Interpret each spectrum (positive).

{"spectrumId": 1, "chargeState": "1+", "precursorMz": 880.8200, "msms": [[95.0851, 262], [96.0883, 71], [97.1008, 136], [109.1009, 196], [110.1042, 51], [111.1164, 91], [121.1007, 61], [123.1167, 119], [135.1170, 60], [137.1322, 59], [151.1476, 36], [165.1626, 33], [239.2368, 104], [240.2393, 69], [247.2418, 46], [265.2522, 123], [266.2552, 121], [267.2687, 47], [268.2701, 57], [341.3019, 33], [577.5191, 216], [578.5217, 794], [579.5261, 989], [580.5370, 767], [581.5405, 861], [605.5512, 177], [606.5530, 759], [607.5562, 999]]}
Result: Ion formula C55H108NO6+; adduct and structure open. What was isolated is the M+2 isotope of that ion. Retention time: 1697 s.

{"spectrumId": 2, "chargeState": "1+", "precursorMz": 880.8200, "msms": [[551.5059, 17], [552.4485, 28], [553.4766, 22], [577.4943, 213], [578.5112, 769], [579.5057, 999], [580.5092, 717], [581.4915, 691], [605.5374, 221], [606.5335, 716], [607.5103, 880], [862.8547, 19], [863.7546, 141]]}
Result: Tentative composition C55H108NO6+. What was isolated is the M+2 isotope of that ion. Retention time: 1698 s.

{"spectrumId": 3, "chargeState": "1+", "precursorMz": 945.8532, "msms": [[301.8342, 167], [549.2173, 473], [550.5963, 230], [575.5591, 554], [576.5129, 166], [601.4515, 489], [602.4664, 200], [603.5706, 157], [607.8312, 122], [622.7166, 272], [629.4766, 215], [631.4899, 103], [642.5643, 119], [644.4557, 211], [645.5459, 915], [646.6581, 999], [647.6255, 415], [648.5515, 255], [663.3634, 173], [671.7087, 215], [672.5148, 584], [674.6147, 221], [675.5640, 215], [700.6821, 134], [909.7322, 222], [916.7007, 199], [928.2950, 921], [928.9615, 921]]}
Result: Ion formula C59H113N2O6+; adduct and structure open. This ion alone may not settle the call. Retention time: 1698 s.

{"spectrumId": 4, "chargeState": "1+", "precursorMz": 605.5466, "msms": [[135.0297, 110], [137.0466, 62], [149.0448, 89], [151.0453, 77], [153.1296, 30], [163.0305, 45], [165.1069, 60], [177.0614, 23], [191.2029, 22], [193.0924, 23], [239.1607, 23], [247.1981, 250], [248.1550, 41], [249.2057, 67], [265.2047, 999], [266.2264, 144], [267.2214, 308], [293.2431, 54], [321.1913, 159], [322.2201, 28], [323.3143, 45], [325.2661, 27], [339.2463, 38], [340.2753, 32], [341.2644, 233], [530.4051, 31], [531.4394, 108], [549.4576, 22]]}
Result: Ion formula C39H73O4+; adduct and structure open. A better scan would help confirm this. Some main peaks are unassigned, so the spectrum may be mixed. Retention time: 1698 s.

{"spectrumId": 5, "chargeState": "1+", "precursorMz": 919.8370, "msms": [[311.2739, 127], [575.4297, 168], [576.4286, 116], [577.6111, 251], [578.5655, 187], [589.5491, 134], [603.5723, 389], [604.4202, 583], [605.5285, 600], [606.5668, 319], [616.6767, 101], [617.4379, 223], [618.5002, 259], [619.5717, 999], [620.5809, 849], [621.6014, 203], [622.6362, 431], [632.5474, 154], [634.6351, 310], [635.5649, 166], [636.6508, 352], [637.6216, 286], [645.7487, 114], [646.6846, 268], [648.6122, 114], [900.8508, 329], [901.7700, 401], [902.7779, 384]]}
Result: Tentative composition C57H111N2O6+. This ion alone may not settle the call. Retention time: 1699 s.

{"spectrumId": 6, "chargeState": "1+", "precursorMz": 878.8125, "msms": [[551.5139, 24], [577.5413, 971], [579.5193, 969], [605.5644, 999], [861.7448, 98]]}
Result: Tentative composition C55H108NO6+. (p = 0.68). Retention time: 1700 s.

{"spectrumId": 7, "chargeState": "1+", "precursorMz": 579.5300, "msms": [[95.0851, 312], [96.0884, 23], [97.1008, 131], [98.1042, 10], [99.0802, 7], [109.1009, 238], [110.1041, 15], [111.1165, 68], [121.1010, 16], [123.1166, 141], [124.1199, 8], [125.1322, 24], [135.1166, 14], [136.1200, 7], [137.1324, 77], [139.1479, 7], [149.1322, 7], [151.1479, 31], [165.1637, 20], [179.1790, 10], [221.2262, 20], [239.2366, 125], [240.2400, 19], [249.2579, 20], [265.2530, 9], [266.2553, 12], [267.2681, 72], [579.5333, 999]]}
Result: Tentative composition C37H71O4+. Retention time: 1700 s.
Peak assignments: 579.5333 precursor | 267.2681 C18H35O+ | 249.2579 C18H33+ | 239.2366 C16H31O+ | 221.2262 C16H29+ | 165.1637 C12H21+ | 151.1479 C11H19+ | 137.1324 C10H17+ | 135.1166 C10H15+ | 125.1322 C9H17+ | 123.1166 C9H15+ | 121.1010 C9H13+ | 111.1165 C8H15+ | 109.1009 C8H13+ | 97.1008 C7H13+ | 95.0851 C7H11+

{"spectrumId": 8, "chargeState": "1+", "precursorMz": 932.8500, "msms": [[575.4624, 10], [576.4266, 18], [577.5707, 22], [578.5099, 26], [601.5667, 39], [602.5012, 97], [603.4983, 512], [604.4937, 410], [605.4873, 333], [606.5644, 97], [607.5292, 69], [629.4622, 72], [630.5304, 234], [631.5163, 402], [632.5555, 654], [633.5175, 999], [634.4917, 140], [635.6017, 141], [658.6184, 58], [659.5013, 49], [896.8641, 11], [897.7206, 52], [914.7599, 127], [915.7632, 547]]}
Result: Tentative composition C59H112NO6+. What was isolated is the M+2 isotope of that ion. Retention time: 1701 s.

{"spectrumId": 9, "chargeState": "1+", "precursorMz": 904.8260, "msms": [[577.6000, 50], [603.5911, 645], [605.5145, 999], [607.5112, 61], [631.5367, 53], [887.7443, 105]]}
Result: Tentative composition C57H110NO6+. (p = 0.79). Retention time: 1702 s.
Peak assignments: 605.5145 C38H69O5+

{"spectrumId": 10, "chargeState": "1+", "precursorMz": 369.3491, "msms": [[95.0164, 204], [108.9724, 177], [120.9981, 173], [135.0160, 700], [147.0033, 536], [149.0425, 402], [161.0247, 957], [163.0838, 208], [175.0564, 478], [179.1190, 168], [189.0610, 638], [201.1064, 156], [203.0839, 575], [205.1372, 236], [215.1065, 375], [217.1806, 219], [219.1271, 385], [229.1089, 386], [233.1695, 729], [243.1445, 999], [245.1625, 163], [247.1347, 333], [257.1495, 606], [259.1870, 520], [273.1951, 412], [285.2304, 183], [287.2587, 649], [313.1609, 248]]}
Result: Ion formula C27H45+; adduct and structure open. A better scan would help confirm this. Some main peaks are unassigned, so the spectrum may be mixed. Retention time: 1702 s.

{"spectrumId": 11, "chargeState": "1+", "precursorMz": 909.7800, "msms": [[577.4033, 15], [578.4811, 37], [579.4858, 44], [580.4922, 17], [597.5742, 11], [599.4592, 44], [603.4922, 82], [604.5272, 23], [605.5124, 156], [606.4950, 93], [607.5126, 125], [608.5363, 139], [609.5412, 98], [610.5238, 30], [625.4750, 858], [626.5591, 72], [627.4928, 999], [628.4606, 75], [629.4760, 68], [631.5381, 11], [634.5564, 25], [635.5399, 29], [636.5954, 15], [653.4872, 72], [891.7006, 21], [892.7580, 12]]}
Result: Ion C57H106NaO6+, likely [M+Na]+ of C57H106O6; structure open. A better scan would help confirm this. (p = 0.89). Retention time: 1703 s.
Peak assignments: 629.4760 C37H66NaO6+ | 627.4928 C38H68NaO5+ | 603.4922 C36H68NaO5+

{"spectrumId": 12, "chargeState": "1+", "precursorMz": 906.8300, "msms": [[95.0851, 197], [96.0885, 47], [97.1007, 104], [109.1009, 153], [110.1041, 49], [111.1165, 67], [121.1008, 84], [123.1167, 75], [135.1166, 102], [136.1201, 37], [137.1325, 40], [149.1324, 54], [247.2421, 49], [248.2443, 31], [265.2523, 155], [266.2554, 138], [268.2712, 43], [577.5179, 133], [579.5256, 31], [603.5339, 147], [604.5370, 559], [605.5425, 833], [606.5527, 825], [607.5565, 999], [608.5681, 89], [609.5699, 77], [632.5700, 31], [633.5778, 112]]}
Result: Tentative composition C57H110NO6+. What was isolated is the M+2 isotope of that ion. Retention time: 1704 s.

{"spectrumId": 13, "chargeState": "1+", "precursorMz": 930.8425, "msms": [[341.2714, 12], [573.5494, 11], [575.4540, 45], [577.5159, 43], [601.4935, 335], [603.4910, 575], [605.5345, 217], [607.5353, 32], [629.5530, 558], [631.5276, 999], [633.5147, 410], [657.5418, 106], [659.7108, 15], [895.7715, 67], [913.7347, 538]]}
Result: Ion formula C59H112NO6+; adduct and structure open. Retention time: 1704 s.

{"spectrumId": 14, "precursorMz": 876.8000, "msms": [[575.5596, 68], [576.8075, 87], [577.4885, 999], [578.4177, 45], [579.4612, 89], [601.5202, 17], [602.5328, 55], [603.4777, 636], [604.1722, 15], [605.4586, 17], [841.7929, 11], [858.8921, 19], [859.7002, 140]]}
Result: Tentative composition C55H106NO6+. A better scan would help confirm this. Some main peaks are unassigned, so the spectrum may be mixed. Retention time: 1705 s.

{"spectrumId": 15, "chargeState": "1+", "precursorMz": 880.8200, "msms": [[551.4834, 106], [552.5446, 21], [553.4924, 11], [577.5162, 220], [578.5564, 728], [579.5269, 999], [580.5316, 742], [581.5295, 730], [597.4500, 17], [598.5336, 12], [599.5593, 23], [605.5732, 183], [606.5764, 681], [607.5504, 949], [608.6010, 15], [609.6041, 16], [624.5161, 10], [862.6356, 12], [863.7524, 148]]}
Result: Ion formula C55H108NO6+; adduct and structure open. What was isolated is the M+2 isotope of that ion. Retention time: 1706 s.

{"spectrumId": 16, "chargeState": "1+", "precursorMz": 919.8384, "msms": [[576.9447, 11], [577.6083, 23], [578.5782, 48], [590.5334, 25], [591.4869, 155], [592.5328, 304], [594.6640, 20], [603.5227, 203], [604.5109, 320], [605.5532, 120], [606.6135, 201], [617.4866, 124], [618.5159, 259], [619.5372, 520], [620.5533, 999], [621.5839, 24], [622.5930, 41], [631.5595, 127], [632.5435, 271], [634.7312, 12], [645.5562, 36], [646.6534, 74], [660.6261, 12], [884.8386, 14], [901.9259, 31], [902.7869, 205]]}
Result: Ion formula C57H111N2O6+; adduct and structure open. This ion alone may not settle the call. Retention time: 1707 s.

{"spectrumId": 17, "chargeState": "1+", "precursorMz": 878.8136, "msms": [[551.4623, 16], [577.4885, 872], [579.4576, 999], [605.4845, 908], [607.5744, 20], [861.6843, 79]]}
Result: Tentative composition C55H108NO6+. Some main peaks are unassigned, so the spectrum may be mixed. Retention time: 1708 s.

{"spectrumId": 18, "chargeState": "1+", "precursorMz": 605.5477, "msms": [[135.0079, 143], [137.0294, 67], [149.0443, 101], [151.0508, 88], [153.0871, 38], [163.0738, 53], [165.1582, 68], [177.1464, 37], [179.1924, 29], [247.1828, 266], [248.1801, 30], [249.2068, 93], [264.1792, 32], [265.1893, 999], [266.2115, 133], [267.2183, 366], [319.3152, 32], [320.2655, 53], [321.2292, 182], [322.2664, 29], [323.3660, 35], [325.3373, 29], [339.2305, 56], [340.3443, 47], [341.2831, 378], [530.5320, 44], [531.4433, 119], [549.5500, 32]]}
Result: Ion formula C39H73O4+; adduct and structure open. A better scan would help confirm this. Some main peaks are unassigned, so the spectrum may be mixed. Retention time: 1709 s.

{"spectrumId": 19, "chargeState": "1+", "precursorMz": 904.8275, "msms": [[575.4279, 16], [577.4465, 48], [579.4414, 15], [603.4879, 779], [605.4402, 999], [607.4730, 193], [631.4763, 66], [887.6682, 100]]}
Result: Tentative composition C57H110NO6+. Some main peaks are unassigned, so the spectrum may be mixed. Retention time: 1711 s.

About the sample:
Organism or sample type: Homo sapiens
Instrument: LTQ Velos ETD
Material: blood plasma
Clinical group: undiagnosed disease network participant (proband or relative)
Method: LC-MS/MS lipidomics positive mode
Study: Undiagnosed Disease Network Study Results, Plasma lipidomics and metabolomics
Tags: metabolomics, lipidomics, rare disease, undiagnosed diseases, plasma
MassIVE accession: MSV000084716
